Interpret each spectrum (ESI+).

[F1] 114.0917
strong (>30%): 55.0551 [C4H7+ (loss of C2H5NO)] 58.0659 [C3H8N+ (loss of C3H4O)] 69.0705 [C5H9+ (loss of CH3NO)] 114.0918 [C6H12NO+ precursor]
medium (5-30%): 97.1016
weak (<5%): 53.0394 70.0659 [C4H8N+ (loss of C2H4O)] 72.0815 [C4H10N+ (loss of C2H2O)] 86.0972 [C5H12N+ (loss of CO)]
What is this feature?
Likely Caprolactam, OC1=NCCCCC1 (C6H11NO, [M+H]+). (p = 0.77) The spectrum may be mixed. It comes off at 12.1 min. Energy setting: 40.
Ranked candidates for C6H11NO [M+H]+: Caprolactam, OC1=NCCCCC1 (77%); not listed (23%)

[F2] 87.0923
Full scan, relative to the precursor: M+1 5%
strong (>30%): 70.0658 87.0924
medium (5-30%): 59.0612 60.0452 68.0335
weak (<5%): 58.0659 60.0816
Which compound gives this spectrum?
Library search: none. No confident formula. Losses from the precursor: NH3 to 70.0658, C2H4 to 59.0612. Fragments with one fitting formula: 70.0658 C4H8N+, 60.0816 C3H10N+, 59.0612 C2H7N2+. Possible markers: 70.0658 (proline immonium). It comes off at 12.2 min. Energy setting: 40.

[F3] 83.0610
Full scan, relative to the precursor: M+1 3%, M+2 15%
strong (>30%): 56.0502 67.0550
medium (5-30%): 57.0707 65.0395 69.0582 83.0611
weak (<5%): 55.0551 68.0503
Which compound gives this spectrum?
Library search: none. No confident formula. Losses from the precursor: HCN to 56.0502. Fragments with one fitting formula: 56.0502 C3H6N+. It comes off at 12.2 min. Energy setting: 40.

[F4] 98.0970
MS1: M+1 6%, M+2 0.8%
strong (>30%): 70.0658 [C4H8N+ (loss of C2H4)] 98.0969 [C6H12N+ precursor]
medium (5-30%): 53.0395 [C4H5+ (loss of C2H7N)] 56.0504 [C3H6N+ (loss of C3H6)] 69.0580 81.0706 [C6H9+ (loss of NH3)]
weak (<5%): 55.0552 [C4H7+ (loss of C2H5N)] 68.0502 71.0611 79.0550
What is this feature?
Likely formula C6H11N ([M+H]+, ion C6H12N+). (p = 0.74). It comes off at 12.2 min. Energy setting: 40.

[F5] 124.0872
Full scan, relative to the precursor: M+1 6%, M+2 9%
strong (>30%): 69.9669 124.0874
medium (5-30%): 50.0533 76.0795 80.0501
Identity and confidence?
Composition C6H10N3+; not identified further. This scan alone may not settle the call. It comes off at 12.2 min. Energy setting: 40.

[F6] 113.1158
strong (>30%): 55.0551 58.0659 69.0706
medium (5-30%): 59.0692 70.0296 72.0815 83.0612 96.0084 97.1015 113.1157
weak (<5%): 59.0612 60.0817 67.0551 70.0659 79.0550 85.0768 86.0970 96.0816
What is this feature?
Ion formula probably C7H14N+. What was isolated is the M+1 isotope of that ion. (p = 0.65) The spectrum may be mixed. It comes off at 12.2 min. Energy setting: 40.

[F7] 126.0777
strong (>30%): 58.0659 84.0814 109.0513 [C4H5N4+ (loss of NH3)]
medium (5-30%): 55.0551 56.0504 69.0705 70.0660 72.0815 82.0659 97.0888 98.0969 126.0778 [C4H8N5+ precursor]
What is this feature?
Likely formula C4H7N5 ([M+H]+, ion C4H8N5+). (p = 0.82) The spectrum may be mixed. It comes off at 12.2 min. Energy setting: 40.
Ranked candidates for C4H7N5 [M+H]+: 2-(1H-imidazol-5-yl)guanidine, NC(N)=Nc1cnc[nH]1 (16%); 2,4,6-Triaminopyrimidine, Nc1cc(N)nc(N)n1 (10%); 4-amino-1H-imidazole-5-carboximidamide, N=C(N)c1[nH]cnc1N (4%); not listed (70%)

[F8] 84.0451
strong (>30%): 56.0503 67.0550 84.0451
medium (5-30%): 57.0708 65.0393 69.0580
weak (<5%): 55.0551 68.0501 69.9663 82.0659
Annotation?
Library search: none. No confident formula. Losses from the precursor: CO to 56.0503. Fragments with one fitting formula: 56.0503 C3H6N+. The spectrum may be mixed. It comes off at 12.2 min. Energy setting: 40.

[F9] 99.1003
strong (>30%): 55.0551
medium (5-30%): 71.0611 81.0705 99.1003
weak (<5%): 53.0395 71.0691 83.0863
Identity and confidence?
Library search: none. No confident formula. The spectrum may be mixed. It comes off at 12.2 min. Energy setting: 40.

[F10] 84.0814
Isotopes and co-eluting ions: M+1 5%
strong (>30%): 67.0551 [C5H7+ (loss of NH3)] 84.0813 [C5H10N+ precursor]
medium (5-30%): 56.0504 [C3H6N+ (loss of C2H4)] 69.0581
weak (<5%): 55.0550 57.0707 [C4H9+ (loss of HCN)] 65.0395 68.0502 82.0659
Identity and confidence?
Likely formula C5H9N ([M+H]+, ion C5H10N+). (p = 0.82). It comes off at 12.2 min. Energy setting: 40.

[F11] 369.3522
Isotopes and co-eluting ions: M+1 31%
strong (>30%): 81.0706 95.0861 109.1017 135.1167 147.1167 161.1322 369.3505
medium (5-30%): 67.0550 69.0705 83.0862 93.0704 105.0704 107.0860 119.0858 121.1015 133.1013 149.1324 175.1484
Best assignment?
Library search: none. No confident formula. Fragments with one fitting formula: 149.1324 C11H17+, 147.1167 C11H15+, 135.1167 C10H15+, 133.1013 C10H13+, 121.1015 C9H13+, 119.0858 C9H11+, 109.1017 C8H13+, 107.0860 C8H11+, 105.0704 C8H9+, 95.0861 C7H11+, 93.0704 C7H9+, 83.0862 C6H11+, 81.0706 C6H9+, 69.0705 C5H9+, 67.0550 C5H7+. It comes off at 12.2 min. Energy setting: 40.

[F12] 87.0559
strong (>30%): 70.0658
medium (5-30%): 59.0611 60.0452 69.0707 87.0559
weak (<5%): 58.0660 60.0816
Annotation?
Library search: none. No confident formula. Fragments with one fitting formula: 60.0452 C2H6NO+, 59.0611 C2H7N2+. The spectrum may be mixed. It comes off at 12.2 min. Energy setting: 40.

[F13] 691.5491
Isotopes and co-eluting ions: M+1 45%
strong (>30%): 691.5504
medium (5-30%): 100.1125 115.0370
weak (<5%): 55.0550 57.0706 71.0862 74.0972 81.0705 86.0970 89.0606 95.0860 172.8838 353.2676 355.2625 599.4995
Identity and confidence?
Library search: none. No confident formula. Fragments with one fitting formula: 100.1125 C6H14N+, 95.0860 C7H11+, 89.0606 C4H9O2+, 86.0970 C5H12N+, 81.0705 C6H9+, 74.0972 C4H12N+, 71.0862 C5H11+, 57.0706 C4H9+, 55.0550 C4H7+. It comes off at 12.2 min. Energy setting: 40.

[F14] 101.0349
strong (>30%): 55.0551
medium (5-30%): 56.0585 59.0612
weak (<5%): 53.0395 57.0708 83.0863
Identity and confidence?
Ion formula probably C3H5N2O2+. The spectrum may be mixed. It comes off at 12.2 min. Energy setting: 40.

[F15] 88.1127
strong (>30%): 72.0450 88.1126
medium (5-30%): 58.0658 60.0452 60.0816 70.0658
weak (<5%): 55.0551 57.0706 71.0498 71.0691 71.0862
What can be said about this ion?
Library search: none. No confident formula. Losses from the precursor: C2H4 to 60.0816. Fragments with one fitting formula: 60.0816 C3H10N+, 58.0658 C3H8N+, 57.0706 C4H9+. The spectrum may be mixed. It comes off at 12.2 min. Energy setting: 40.

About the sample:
Organism: Mus musculus
MS platform: ABI Sciex 5600 TripleTOF
This injection: treatment: ovariectomy plus saline injection; material: Feces; sample source: feces; chromatography: Reversed phase; ACQUITY UPLC BEH C18 (100 x 2.1mm,1.7um)
Dataset: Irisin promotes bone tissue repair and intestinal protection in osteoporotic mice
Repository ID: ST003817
